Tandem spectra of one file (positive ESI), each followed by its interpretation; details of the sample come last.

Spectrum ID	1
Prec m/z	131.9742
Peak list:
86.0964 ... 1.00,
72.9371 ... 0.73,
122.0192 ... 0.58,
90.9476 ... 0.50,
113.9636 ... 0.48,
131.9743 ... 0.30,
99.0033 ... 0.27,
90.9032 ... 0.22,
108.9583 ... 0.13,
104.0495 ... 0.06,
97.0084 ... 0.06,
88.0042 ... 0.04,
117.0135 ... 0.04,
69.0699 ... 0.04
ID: Probably not a sample metabolite as such: iron adduct ion, FeC2H6NO2+. RT 10.0 min.

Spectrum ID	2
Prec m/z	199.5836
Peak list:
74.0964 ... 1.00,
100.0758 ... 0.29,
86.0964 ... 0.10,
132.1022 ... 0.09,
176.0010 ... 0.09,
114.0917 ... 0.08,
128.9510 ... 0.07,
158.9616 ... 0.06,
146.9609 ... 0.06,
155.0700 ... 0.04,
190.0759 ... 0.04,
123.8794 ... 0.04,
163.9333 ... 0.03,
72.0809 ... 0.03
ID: No formula scored well. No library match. RT 9.8 min.

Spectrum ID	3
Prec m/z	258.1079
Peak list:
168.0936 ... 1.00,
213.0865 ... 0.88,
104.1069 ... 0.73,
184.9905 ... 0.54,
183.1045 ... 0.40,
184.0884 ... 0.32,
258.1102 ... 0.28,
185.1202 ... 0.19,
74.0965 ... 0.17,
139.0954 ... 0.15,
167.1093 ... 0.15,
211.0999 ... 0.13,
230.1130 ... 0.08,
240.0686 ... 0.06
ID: Mass differences fit CH3NO to 213.0865. Small ions: 104.1069 C5H14NO+, 74.0965 C4H12N+. Possible markers: 104.1069 (choline). No formula scored well. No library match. RT 9.9 min.

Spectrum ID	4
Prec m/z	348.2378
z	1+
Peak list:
348.2375 ... 1.00 [precursor],
169.1222 ... 0.53 [C10H17O2+ (loss of C7H17NO4)],
141.1274 ... 0.30 [C9H17O+],
60.0810 ... 0.10 [C3H10N+],
85.0283 ... 0.05 [C4H5O2+],
133.1010 ... 0.04 [C10H13+],
103.0388 ... 0.04 [C4H7O3+],
187.1327 ... 0.03 [C10H19O3+ (loss of C7H15NO3)],
151.1108 ... 0.03 [C10H15O+ (loss of C7H19NO5)],
209.1823 ... 0.02,
144.1022 ... 0.02,
197.9846 ... 0.02
ID: Ion formula probably C17H34NO6+. RT 10.0 min.

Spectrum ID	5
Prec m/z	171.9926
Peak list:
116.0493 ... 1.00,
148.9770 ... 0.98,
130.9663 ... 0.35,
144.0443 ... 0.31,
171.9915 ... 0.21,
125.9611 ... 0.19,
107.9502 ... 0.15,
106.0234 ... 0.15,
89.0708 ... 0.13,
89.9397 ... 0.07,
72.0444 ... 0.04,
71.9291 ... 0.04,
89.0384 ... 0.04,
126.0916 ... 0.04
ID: Likely inorganic or metal-containing ion. This scan alone may not settle the call. RT 10.0 min.

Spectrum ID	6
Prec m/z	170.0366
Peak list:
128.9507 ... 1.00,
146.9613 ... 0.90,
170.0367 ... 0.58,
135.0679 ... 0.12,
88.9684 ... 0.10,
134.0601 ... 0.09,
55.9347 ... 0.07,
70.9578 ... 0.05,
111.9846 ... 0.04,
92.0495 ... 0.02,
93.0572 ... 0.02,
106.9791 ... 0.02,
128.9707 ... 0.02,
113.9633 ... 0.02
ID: Likely inorganic or metal-containing ion. RT 9.9 min.

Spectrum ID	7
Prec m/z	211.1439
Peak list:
211.1441 ... 1.00 [precursor],
70.0652 ... 0.20 [C4H8N+ (loss of C7H11NO2)],
183.1497 ... 0.07 [C10H19N2O+ (loss of CO)],
86.0964 ... 0.06 [C5H12N+ (loss of C6H7NO2)],
158.9850 ... 0.06,
117.9582 ... 0.05,
186.0222 ... 0.04,
114.0921 ... 0.03 [C6H12NO+ (loss of C5H7NO)],
188.0202 ... 0.03,
192.2077 ... 0.03,
113.9638 ... 0.03,
195.0316 ... 0.03,
73.8789 ... 0.02
ID: [M+H]+ of C11H18N2O2; a weak lead is Cyclo(proline-leucine), CC(C)CC1NC(=O)C2CCCN2C1=O or something close to it. RT 9.8 min.
Ranked candidates for C11H18N2O2 [M+H]+: Cyclo(proline-leucine), CC(C)CC1NC(=O)C2CCCN2C1=O (39%); something else (61%)

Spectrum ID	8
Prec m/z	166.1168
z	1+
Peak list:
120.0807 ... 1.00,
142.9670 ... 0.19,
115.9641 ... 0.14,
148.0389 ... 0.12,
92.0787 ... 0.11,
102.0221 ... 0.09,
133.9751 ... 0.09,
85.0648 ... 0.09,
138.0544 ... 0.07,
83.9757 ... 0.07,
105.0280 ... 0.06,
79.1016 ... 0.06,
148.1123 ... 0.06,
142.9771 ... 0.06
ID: No formula scored well. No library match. RT 9.7 min.

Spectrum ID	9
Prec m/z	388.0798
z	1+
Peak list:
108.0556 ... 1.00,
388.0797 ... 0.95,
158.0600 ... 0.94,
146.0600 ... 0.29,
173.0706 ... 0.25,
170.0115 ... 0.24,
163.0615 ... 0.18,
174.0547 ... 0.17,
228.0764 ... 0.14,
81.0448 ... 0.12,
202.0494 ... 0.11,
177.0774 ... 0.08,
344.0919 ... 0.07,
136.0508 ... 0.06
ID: Small ions: 108.0556 C5H6N3+, 81.0448 C4H5N2+. No formula scored well. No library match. RT 9.8 min.

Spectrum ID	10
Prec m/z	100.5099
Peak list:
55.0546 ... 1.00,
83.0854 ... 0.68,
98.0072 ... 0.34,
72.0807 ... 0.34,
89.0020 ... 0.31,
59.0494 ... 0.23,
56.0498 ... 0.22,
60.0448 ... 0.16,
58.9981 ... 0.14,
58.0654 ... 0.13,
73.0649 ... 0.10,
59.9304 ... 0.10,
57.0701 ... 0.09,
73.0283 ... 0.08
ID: No formula scored well. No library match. RT 9.9 min.

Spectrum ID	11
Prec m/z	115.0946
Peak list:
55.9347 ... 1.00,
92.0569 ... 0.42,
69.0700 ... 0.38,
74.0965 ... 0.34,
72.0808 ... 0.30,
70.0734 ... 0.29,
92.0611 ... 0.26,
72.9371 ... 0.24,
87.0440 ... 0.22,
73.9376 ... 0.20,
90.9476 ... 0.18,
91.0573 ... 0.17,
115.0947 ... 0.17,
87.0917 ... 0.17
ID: Ion formula C6H12NO+; adduct and structure open. What was isolated is the M+1 isotope of that ion. RT 9.8 min.

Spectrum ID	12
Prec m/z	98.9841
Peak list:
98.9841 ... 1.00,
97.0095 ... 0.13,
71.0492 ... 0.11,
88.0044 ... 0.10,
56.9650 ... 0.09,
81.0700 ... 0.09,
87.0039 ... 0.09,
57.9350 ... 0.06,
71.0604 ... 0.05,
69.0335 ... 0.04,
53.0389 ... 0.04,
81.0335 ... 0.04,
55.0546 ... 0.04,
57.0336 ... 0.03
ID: No formula scored well. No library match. RT 10.1 min.

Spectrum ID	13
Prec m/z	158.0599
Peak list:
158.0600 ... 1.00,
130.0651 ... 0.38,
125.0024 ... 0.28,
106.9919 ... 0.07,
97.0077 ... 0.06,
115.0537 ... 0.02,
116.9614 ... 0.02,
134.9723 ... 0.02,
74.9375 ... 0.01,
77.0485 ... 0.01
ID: Ion formula C10H8NO+; adduct and structure open. RT 9.9 min.

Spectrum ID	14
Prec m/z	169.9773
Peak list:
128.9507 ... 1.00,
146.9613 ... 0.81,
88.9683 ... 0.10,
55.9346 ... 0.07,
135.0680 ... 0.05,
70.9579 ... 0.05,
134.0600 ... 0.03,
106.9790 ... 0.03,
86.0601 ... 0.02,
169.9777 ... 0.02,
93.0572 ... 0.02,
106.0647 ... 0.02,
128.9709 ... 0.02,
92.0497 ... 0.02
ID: Likely inorganic or metal-containing ion. RT 9.9 min.

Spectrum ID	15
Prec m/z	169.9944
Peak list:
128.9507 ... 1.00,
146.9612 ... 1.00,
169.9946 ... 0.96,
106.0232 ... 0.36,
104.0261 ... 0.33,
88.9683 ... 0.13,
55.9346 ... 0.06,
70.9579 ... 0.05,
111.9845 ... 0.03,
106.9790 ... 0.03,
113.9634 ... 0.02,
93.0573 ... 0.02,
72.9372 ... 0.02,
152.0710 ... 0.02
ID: Likely inorganic or metal-containing ion. RT 10.0 min.

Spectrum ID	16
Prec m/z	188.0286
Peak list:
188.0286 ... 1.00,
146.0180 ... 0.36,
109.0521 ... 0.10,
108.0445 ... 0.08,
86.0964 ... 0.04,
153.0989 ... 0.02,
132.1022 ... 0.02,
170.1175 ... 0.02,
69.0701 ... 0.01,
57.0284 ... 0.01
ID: Mass differences fit C2H2O to 146.0180. No formula scored well. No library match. RT 9.7 min.

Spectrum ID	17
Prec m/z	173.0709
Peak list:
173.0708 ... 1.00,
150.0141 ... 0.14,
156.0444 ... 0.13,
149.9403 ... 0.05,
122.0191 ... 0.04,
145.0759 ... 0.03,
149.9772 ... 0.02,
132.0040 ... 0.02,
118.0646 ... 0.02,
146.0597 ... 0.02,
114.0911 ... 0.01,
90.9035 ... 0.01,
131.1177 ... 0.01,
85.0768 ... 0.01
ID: Ion formula probably C10H9N2O+. RT 9.9 min.

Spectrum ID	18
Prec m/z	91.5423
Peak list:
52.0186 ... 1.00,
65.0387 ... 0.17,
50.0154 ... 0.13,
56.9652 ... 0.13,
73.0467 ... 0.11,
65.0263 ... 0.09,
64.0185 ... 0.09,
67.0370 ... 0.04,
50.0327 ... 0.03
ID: No formula scored well. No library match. RT 10.1 min.

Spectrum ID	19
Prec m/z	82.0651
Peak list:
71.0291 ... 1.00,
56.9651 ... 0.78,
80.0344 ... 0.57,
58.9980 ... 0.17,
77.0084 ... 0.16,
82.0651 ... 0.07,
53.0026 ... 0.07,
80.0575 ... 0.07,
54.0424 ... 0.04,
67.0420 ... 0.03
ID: Ion formula C5H8N+; adduct and structure open. Another ion of the same compound would help confirm this. Much of the strong signal is not assigned to this ion. RT 9.9 min.

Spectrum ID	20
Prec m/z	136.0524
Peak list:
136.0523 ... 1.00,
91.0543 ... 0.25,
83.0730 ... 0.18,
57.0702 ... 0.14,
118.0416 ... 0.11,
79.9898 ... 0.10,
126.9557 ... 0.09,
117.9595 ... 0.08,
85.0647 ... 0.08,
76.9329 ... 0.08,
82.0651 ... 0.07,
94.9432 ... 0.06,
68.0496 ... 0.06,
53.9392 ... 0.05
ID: Mass differences fit H2O to 118.0416, C4H8 to 79.9898. Small ions: 91.0543 C7H7+, 85.0647 C5H9O+, 68.0496 C4H6N+, 57.0702 C4H9+. Possible markers: 91.0543 (benzyl or tropylium). No formula scored well. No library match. RT 9.9 min.

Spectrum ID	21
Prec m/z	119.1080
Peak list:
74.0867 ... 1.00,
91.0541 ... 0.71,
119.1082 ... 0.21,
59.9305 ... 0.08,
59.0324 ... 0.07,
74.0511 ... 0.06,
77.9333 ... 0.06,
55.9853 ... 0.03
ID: Mass differences fit CH3NO to 74.0867. No formula scored well. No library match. RT 9.8 min.

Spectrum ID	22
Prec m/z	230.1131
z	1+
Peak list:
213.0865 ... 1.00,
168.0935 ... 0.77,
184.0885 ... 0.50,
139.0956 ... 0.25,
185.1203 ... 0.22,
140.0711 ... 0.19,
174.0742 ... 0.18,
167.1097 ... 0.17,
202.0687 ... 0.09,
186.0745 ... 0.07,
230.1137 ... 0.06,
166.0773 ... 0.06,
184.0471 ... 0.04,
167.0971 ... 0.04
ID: Mass differences fit NH3 to 213.0865. Small ions: 140.0711 C7H10NO2+. No formula scored well. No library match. RT 9.9 min.

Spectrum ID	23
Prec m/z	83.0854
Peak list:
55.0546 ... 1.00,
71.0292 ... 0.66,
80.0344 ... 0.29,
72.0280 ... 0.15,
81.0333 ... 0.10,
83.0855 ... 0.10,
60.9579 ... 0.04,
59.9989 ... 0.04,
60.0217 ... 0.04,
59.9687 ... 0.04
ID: Ion formula C6H11+; adduct and structure open. RT 10.1 min.

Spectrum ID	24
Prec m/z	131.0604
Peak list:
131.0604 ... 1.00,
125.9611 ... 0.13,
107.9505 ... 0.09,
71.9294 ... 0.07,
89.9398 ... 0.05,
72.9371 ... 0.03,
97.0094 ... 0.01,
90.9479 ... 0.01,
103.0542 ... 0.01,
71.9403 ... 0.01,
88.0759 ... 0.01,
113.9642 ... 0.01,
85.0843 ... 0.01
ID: Small ions: 103.0542 C8H7+. No formula scored well. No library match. RT 9.8 min.

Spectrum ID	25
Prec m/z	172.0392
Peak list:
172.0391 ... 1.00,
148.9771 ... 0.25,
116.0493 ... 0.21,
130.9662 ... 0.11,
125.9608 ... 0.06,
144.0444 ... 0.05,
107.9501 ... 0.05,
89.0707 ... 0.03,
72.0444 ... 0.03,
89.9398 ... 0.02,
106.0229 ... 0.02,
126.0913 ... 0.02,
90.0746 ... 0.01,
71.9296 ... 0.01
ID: Ion formula C10H6NO2+; adduct and structure open. Another ion of the same compound would help confirm this. RT 10.0 min.

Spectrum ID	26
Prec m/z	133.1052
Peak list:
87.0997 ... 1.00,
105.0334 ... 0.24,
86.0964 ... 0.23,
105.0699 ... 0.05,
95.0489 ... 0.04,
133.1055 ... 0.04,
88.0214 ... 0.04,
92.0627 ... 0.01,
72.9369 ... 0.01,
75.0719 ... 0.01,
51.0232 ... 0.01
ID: Ion formula C6H14NO2+; adduct and structure open. What was isolated is the M+1 isotope of that ion. RT 9.8 min.

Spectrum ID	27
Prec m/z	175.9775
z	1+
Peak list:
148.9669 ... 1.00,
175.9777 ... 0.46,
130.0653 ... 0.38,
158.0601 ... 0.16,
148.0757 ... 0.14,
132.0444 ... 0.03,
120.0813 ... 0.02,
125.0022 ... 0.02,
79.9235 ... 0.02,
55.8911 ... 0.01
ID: Mass differences fit HCN to 148.9669. No formula scored well. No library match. RT 10.1 min.

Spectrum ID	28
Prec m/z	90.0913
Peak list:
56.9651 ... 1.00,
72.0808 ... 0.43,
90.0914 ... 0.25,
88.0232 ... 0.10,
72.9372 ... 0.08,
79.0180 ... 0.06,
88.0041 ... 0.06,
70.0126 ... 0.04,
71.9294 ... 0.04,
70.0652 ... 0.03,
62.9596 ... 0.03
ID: Ion formula C4H12NO+; adduct and structure open. Another ion of the same compound would help confirm this. Much of the strong signal is not assigned to this ion. RT 9.9 min.

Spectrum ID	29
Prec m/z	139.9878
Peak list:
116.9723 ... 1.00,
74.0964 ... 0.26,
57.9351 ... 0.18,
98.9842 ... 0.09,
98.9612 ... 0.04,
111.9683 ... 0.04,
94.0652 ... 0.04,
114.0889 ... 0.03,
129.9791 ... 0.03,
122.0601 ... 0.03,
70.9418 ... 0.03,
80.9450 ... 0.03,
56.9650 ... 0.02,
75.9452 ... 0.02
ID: Likely inorganic or metal-containing ion. RT 9.9 min.

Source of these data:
Species: Homo sapiens
Run details: method: LC-MS/MS positive, data-dependent MS2 setting IE1; material: serum (reference material SRM 971)
Project: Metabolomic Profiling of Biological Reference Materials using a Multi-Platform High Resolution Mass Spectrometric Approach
